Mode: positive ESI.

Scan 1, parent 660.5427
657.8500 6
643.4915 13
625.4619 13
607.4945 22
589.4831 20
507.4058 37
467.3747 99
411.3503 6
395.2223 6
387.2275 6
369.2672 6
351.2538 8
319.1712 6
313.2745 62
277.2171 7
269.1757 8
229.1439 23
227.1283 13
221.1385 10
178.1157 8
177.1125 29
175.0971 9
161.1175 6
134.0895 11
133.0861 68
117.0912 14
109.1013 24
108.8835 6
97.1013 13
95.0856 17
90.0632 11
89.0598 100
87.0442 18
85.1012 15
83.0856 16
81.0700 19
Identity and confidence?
Best ion formula, uncertain: C37H74NO8+. The spectrum may be mixed. RT = 3.5 min CE 35.
Peak formulas, by exact mass: 607.4945 C37H67O6+ loss of 2 H2O + NH3 | 589.4831 C37H65O5+ loss of H9NO3 | 351.2538 C21H35O4+ | 313.2745 C19H37O3+ | 277.2171 C18H29O2+ | 269.1757 C15H25O4+ | 229.1439 C12H21O4+ | 227.1283 C12H19O4+ | 175.0971 C8H15O4+ | 161.1175 C8H17O3+ | 117.0912 C6H13O2+ | 109.1013 C8H13+ | 97.1013 C7H13+ | 95.0856 C7H11+ | 87.0442 C4H7O2+ | 85.1012 C6H13+ | 83.0856 C6H11+ | 81.0700 C6H9+

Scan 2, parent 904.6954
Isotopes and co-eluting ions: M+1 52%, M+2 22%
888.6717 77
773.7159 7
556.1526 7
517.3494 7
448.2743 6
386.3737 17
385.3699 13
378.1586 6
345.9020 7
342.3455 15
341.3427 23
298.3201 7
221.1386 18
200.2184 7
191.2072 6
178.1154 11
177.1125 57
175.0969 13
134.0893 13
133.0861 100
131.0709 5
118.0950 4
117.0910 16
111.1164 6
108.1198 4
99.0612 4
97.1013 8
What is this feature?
Tentatively CCCCCCCCCCCCCCCCCCOCCOCCOCCOCCOCCOCCOCCOCCOCCOCCOCCOCCOCCOCCO or a related isomer (C46H94O15, [M+NH4]+). RT = 3.5 min CE 35.
Peak formulas, by exact mass: 385.3699 C27H47N+• | 341.3427 C22H45O2+ | 221.1386 C10H21O5+ | 177.1125 C8H17O4+ | 175.0969 C8H15O4+ | 133.0861 C6H13O3+ | 131.0709 C6H11O3+ | 117.0910 C6H13O2+ | 111.1164 C8H15+ | 97.1013 C7H13+
Ranked candidates for C46H94O15 [M+NH4]+: CCCCCCCCCCCCCCCCCCOCCOCCOCCOCCOCCOCCOCCOCCOCCOCCOCCOCCOCCOCCO: 0.60 | something else: 0.40

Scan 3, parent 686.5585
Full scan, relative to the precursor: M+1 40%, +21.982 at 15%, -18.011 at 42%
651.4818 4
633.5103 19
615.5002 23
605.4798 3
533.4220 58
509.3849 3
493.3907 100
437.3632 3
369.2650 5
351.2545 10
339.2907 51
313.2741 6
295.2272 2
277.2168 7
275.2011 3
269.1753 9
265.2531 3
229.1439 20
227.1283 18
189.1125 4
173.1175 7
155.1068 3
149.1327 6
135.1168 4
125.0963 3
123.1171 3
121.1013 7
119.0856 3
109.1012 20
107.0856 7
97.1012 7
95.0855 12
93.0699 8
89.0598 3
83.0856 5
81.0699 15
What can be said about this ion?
Best ion formula, uncertain: C39H76NO8+. RT = 3.5 min CE 35.
Peak formulas, by exact mass: 633.5103 C39H69O6+ loss of 2 H2O + NH3 | 615.5002 C39H67O5+ loss of H9NO3 | 369.2650 C21H37O5+ | 351.2545 C21H35O4+ | 339.2907 C21H39O3+ | 313.2741 C19H37O3+ | 277.2168 C18H29O2+ | 269.1753 C15H25O4+ | 229.1439 C12H21O4+ | 227.1283 C12H19O4+ | 173.1175 C9H17O3+ | 149.1327 C11H17+ | 109.1012 C8H13+ | 107.0856 C8H11+ | 97.1012 C7H13+ | 95.0855 C7H11+ | 93.0699 C7H9+ | 83.0856 C6H11+ | 81.0699 C6H9+

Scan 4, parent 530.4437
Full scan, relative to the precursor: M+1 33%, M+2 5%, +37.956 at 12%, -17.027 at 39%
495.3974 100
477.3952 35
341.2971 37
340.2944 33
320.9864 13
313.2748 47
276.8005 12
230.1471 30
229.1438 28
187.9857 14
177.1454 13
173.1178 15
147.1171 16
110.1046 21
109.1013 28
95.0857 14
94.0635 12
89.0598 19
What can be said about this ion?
Best ion formula, uncertain: C30H60NO6+. RT = 3.5 min CE 35.

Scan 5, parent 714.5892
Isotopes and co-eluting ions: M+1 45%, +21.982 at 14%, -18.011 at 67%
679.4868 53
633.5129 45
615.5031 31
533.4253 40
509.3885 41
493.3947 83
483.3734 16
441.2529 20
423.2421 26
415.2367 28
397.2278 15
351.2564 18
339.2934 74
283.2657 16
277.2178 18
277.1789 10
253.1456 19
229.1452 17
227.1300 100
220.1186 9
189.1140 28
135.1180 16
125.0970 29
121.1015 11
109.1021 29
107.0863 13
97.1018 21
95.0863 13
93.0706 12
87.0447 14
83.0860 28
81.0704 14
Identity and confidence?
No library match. Formula: undetermined. Low-mass fragments fit 107.0863 C8H11+, 97.1018 C7H13+, 93.0706 C7H9+, 87.0447 C4H7O2+, 83.0860 C6H11+, 81.0704 C6H9+. RT = 3.5 min CE 35.

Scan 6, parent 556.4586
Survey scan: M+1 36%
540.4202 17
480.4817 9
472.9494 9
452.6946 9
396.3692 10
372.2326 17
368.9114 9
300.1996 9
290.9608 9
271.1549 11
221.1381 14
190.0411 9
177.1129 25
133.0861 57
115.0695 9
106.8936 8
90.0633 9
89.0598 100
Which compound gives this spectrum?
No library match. Formula: undetermined. Low-mass fragments fit 133.0861 C6H13O3+, 89.0598 C4H9O2+. RT = 3.5 min CE 35.

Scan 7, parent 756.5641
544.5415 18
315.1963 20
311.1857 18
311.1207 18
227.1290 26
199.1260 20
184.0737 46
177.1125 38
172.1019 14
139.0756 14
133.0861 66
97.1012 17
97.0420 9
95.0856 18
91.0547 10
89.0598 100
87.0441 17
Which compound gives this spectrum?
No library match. Formula: undetermined. Low-mass fragments fit 133.0861 C6H13O3+, 97.1012 C7H13+, 95.0856 C7H11+, 91.0547 C7H7+, 89.0598 C4H9O2+, 87.0441 C4H7O2+. The spectrum may be mixed. RT = 3.5 min CE 35.

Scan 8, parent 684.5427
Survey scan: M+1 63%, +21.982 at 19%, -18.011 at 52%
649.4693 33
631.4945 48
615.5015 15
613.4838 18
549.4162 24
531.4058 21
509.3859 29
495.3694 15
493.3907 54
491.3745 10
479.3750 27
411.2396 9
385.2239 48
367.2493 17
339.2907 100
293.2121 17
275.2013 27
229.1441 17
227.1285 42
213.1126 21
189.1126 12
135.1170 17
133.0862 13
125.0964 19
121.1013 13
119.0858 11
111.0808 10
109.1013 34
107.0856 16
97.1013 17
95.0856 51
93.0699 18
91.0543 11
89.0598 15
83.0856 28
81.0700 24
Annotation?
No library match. Candidate ion formulas, none certain: C39H74NO8+ 0.80. If right, neutral C39H73NO8, [M+H]+. If C39H74NO8+: assigned ions: 631.4945 C39H67O6+, 613.4838 C39H65O5+, 509.3859 C30H53O6+, 495.3694 C29H51O6+, 493.3907 C30H53O5+, 479.3750 C29H51O5+, 385.2239 C20H33O7+, 367.2493 C21H35O5+, 339.2907 C21H39O3+, 293.2121 C18H29O3+, 275.2013 C18H27O2+, 229.1441 C12H21O4+, 227.1285 C12H19O4+, 213.1126 C11H17O4+, 189.1126 C9H17O4+, 125.0964 C8H13O+, 119.0858 C9H11+, 111.0808 C7H11O+, 109.1013 C8H13+, 107.0856 C8H11+, 97.1013 C7H13+, 95.0856 C7H11+, 93.0699 C7H9+, 91.0543 C7H7+, 83.0856 C6H11+, 81.0700 C6H9+. RT = 3.5 min CE 35.

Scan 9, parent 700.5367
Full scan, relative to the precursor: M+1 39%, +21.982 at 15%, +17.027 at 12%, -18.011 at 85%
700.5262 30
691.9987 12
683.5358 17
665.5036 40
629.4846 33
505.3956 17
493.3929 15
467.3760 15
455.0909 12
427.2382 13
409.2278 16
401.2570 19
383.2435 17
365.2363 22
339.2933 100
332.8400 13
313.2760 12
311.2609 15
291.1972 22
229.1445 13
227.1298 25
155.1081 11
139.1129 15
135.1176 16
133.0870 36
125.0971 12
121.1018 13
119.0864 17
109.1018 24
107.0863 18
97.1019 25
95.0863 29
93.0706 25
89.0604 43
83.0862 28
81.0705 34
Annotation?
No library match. Formula: undetermined. Low-mass fragments fit 109.1018 C8H13+, 107.0863 C8H11+, 97.1019 C7H13+, 95.0863 C7H11+, 93.0706 C7H9+, 89.0604 C4H9O2+, 83.0862 C6H11+, 81.0705 C6H9+. RT = 3.5 min CE 35.

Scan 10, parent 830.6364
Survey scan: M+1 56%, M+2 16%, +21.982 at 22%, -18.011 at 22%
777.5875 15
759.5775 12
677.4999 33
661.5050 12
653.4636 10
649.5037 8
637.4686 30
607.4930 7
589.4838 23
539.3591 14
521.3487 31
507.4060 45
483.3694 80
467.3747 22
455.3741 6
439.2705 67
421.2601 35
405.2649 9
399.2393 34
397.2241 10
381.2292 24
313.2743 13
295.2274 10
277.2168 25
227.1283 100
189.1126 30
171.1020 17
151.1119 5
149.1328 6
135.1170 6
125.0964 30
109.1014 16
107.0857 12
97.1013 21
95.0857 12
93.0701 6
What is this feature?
Best ion formula, uncertain: C46H88NO11+. RT = 3.5 min CE 35.
Peak formulas, by exact mass: 777.5875 C46H81O9+ loss of 2 H2O + NH3 | 759.5775 C46H79O8+ loss of H9NO3 | 607.4930 C37H67O6+ | 507.4060 C31H55O5+ | 483.3694 C28H51O6+ | 467.3747 C28H51O5+ | 455.3741 C27H51O5+ | 439.2705 C24H39O7+ | 421.2601 C24H37O6+ | 405.2649 C24H37O5+ | 399.2393 C21H35O7+ | 397.2241 C21H33O7+ | 381.2292 C24H31NO3+• | 313.2743 C19H37O3+ | 295.2274 C18H31O3+ | 277.2168 C18H29O2+ | 227.1283 C12H19O4+ | 189.1126 C9H17O4+ | 171.1020 C9H15O3+ | 151.1119 C10H15O+ | 149.1328 C11H17+ | 125.0964 C8H13O+ | 109.1014 C8H13+ | 107.0857 C8H11+ | 97.1013 C7H13+ | 95.0857 C7H11+ | 93.0701 C7H9+

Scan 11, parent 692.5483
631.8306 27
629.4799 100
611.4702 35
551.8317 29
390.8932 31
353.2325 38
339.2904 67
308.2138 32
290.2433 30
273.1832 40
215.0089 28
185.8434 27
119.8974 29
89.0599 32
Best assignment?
Best ion formula, uncertain: C41H74NO7+. This scan alone may not settle the call. The spectrum may be mixed. RT = 3.5 min CE 35.

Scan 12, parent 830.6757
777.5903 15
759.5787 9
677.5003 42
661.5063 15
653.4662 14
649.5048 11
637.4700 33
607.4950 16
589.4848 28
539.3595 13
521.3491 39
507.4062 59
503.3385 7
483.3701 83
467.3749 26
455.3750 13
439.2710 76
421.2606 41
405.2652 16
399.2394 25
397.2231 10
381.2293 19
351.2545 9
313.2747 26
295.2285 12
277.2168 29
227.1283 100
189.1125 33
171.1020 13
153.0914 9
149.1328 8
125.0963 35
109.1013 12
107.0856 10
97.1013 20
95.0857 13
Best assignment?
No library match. Formula: undetermined. Low-mass fragments fit 171.1020 C9H15O3+, 153.0914 C9H13O2+, 149.1328 C11H17+, 125.0963 C8H13O+, 109.1013 C8H13+, 107.0856 C8H11+, 97.1013 C7H13+, 95.0857 C7H11+. The spectrum may be mixed. RT = 3.5 min CE 35.

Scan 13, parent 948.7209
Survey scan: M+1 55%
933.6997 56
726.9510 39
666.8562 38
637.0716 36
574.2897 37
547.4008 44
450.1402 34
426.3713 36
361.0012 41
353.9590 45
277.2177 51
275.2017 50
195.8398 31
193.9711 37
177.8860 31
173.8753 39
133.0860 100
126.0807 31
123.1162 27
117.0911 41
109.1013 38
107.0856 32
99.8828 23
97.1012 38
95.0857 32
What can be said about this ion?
Best ion formula, uncertain: C48H102NO16+. This scan alone may not settle the call. RT = 3.5 min CE 35.

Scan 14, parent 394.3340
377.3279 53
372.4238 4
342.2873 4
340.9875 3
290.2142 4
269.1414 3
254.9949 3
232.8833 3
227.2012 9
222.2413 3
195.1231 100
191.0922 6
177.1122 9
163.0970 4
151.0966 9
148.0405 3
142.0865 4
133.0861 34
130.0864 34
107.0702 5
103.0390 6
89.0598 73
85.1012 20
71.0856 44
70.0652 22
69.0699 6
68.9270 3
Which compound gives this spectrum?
Best ion formula, uncertain: C24H44NO3+. This scan alone may not settle the call. The spectrum may be mixed. RT = 3.5 min CE 35.
Peak formulas, by exact mass: 377.3279 C24H43NO2+• | 227.2012 C14H27O2+ | 142.0865 C7H12NO2+ | 130.0864 C6H12NO2+ | 107.0702 C4H11O3+ | 103.0390 C4H7O3+ | 85.1012 C6H13+ | 71.0856 C5H11+ | 70.0652 C4H8N+ | 69.0699 C5H9+

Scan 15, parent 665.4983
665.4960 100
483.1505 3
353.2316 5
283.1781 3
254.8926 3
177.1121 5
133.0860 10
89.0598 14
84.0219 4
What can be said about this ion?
Best ion formula, uncertain: C37H70NaO8+. The spectrum may be mixed. RT = 3.5 min CE 35.

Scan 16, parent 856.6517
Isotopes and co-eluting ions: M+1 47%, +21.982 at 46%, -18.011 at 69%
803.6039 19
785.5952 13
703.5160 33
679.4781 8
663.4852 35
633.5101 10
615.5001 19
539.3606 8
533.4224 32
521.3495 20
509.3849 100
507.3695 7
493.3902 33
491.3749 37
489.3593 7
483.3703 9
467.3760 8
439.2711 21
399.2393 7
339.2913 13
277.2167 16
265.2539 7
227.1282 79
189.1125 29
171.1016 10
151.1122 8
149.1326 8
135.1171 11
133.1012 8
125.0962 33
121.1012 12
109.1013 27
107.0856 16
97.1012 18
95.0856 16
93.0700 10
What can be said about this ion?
Best ion formula, uncertain: C48H90NO11+. RT = 3.5 min CE 35.
Peak formulas, by exact mass: 803.6039 C48H83O9+ loss of 2 H2O + NH3 | 785.5952 C48H81O8+ loss of H9NO3 | 633.5101 C39H69O6+ | 539.3606 C30H51O8+ | 533.4224 C33H57O5+ | 509.3849 C30H53O6+ | 507.3695 C30H51O6+ | 493.3902 C30H53O5+ | 491.3749 C30H51O5+ | 483.3703 C28H51O6+ | 439.2711 C24H39O7+ | 399.2393 C21H35O7+ | 339.2913 C24H37N+• | 277.2167 C18H29O2+ | 265.2539 C18H33O+ | 227.1282 C12H19O4+ | 189.1125 C9H17O4+ | 171.1016 C9H15O3+ | 151.1122 C10H15O+ | 149.1326 C11H17+ | 133.1012 C10H13+ | 125.0962 C8H13O+ | 109.1013 C8H13+ | 107.0856 C8H11+ | 97.1012 C7H13+ | 95.0856 C7H11+ | 93.0700 C7H9+

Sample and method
Sample origin: Homo sapiens
Instrument: Obitrap ID-X Tribrid
Clinical group: deceased body donor
Method: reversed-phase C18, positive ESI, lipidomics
Decomposition stage: Fresh
Time: 2-10 days (fresh, pre-placement)
Material: tibial bone
Data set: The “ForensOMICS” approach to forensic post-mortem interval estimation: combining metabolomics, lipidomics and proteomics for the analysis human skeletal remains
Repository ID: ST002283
